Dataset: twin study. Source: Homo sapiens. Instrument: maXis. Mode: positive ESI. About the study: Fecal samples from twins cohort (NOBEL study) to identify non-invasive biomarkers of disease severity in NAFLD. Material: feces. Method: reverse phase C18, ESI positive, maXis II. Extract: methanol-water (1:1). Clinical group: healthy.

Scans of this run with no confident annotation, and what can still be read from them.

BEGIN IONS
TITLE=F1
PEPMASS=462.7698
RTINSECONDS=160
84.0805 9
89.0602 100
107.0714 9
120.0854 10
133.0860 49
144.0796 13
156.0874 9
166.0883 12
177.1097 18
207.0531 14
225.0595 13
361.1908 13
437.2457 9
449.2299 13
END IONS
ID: Small ions: 133.0860 C6H13O3+, 89.0602 C4H9O2+, 84.0805 C5H10N+.

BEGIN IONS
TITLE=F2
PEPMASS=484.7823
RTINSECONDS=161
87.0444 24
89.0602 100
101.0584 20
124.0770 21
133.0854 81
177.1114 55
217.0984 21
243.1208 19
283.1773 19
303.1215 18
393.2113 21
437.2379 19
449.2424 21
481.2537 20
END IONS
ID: Small ions: 89.0602 C4H9O2+, 87.0444 C4H7O2+.

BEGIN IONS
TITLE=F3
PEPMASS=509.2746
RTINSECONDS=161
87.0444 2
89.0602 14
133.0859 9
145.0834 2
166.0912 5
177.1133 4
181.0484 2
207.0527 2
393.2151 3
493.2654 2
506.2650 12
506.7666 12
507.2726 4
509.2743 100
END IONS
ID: Small ions: 133.0859 C6H13O3+, 89.0602 C4H9O2+, 87.0444 C4H7O2+.
